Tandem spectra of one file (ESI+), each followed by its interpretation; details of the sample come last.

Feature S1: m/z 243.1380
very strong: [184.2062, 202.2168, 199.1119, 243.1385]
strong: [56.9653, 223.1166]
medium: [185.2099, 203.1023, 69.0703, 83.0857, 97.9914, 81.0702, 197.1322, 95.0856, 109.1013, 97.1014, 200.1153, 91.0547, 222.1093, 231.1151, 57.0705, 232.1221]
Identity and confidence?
Tentative composition C16H19O2+. Some main peaks are unassigned, so the spectrum may be mixed. RT = 230 s

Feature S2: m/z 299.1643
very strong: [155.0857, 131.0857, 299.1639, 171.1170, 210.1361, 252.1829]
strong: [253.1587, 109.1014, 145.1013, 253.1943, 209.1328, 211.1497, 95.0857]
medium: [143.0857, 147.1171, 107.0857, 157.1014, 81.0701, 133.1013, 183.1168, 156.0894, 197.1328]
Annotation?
Composition C19H23O3+; not identified further. A better scan would help confirm this. (p = 0.97). RT = 231 s.
Peaks: 299.1639 = precursor; 253.1587 = C18H21O+ (loss of CH2O2); 209.1328 = C16H17+ (loss of C3H6O3); 197.1328 = C15H17+; 183.1168 = C14H15+; 171.1170 = C13H15+; 157.1014 = C12H13+; 155.0857 = C12H11+; 147.1171 = C11H15+; 145.1013 = C11H13+; 143.0857 = C11H11+; 131.0857 = C10H11+; 109.1014 = C8H13+; 107.0857 = C8H11+; 95.0857 = C7H11+; 81.0701 = C6H9+

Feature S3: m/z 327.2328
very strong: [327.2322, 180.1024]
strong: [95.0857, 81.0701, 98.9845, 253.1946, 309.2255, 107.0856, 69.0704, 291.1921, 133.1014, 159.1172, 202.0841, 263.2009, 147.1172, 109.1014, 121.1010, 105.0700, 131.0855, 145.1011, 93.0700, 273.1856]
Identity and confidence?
Tentative composition C22H31O2+. (p = 0.89). RT = 246 s.
Peaks: 327.2322 = precursor; 273.1856 = C18H25O2+ (loss of C4H6); 263.2009 = C17H27O2+ (loss of C5H4); 253.1946 = C19H25+ (loss of C3H6O2); 159.1172 = C12H15+; 147.1172 = C11H15+; 145.1011 = C11H13+; 131.0855 = C10H11+; 109.1014 = C8H13+; 107.0856 = C8H11+; 105.0700 = C8H9+; 95.0857 = C7H11+; 93.0700 = C7H9+; 81.0701 = C6H9+; 69.0704 = C5H9+

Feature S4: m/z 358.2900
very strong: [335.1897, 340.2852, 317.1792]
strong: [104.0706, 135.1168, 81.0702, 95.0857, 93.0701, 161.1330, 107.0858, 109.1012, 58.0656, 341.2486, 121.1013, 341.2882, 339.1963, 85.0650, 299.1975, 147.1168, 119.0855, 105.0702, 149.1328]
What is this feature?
Low-mass fragments fit 149.1328 C11H17+, 147.1168 C11H15+, 135.1168 C10H15+, 119.0855 C9H11+, 109.1012 C8H13+, 107.0858 C8H11+, 105.0702 C8H9+, 104.0706 C4H10NO2+, 95.0857 C7H11+, 93.0701 C7H9+, 81.0702 C6H9+, 58.0656 C3H8N+. RT = 249 s

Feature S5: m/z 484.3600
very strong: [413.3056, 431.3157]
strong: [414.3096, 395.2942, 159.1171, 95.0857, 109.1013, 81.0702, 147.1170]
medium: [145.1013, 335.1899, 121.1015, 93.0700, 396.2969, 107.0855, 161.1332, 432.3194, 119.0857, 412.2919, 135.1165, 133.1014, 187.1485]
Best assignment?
Likely CC(CCCC(CO)C(=O)O)C1CCC2C3C(O)CC4CC(O)CCC4(C)C3CC(O)C12C or a close isomer (C27H46O6, [M+NH4]+). (p = 0.85). RT = 249 s.
Peaks: 431.3157 = C27H43O4+ (loss of 2 H2O + NH3); 413.3056 = C27H41O3+ (loss of H9NO3); 395.2942 = C27H39O2+ (loss of H11NO4); 187.1485 = C14H19+; 161.1332 = C12H17+; 159.1171 = C12H15+; 147.1170 = C11H15+; 145.1013 = C11H13+; 135.1165 = C10H15+; 119.0857 = C9H11+; 109.1013 = C8H13+; 107.0855 = C8H11+; 95.0857 = C7H11+; 93.0700 = C7H9+; 81.0702 = C6H9+
Ranked candidates for C27H46O6 [M+NH4]+: CC(CCC(O)C(C)C(=O)O)C1CCC2C3C(O)CC4CC(O)CCC4(C)C3CC(O)C12C: 0.09; CC(CCCC(CO)C(=O)O)C1CCC2C3C(O)CC4CC(O)CCC4(C)C3CC(O)C12C: 0.08; CC(CCCC(C)C1CCC2C3C(O)CC4CC(O)CC(O)C4(C)C3CC(O)C12C)C(=O)O: 0.03; not listed: 0.80

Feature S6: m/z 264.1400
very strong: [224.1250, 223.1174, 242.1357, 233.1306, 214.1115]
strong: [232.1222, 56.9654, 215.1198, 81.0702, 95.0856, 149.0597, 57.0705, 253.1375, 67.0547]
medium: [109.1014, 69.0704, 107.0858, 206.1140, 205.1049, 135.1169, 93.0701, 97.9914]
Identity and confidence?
Low-mass fragments fit 135.1169 C10H15+, 109.1014 C8H13+, 107.0858 C8H11+, 95.0856 C7H11+, 93.0701 C7H9+, 81.0702 C6H9+, 69.0704 C5H9+, 67.0547 C5H7+, 57.0705 C4H9+. RT = 254 s

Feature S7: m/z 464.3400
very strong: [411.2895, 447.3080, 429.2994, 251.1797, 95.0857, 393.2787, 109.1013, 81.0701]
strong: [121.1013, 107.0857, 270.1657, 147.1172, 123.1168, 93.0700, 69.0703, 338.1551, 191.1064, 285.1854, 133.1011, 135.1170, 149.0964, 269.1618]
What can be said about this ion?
Low-mass fragments fit 147.1172 C11H15+, 135.1170 C10H15+, 123.1168 C9H15+, 109.1013 C8H13+, 107.0857 C8H11+, 95.0857 C7H11+, 93.0700 C7H9+, 81.0701 C6H9+, 69.0703 C5H9+. RT = 264 s

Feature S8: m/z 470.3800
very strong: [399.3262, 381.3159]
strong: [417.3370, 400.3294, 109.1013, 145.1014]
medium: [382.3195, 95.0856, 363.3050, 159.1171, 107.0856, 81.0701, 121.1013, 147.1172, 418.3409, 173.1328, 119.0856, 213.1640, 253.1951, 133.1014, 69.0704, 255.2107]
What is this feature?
Low-mass fragments fit 173.1328 C13H17+, 159.1171 C12H15+, 147.1172 C11H15+, 145.1014 C11H13+, 119.0856 C9H11+, 109.1013 C8H13+, 107.0856 C8H11+, 95.0856 C7H11+, 81.0701 C6H9+, 69.0704 C5H9+. RT = 264 s

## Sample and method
Organism or sample type: Rattus norvegicus
Mass spectrometer: Q Exactive
Study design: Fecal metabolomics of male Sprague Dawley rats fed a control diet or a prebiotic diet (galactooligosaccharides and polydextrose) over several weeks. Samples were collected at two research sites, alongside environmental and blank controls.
This injection: material: feces
Data set: ONR RatStudy
Keywords: Sleep Deprivation
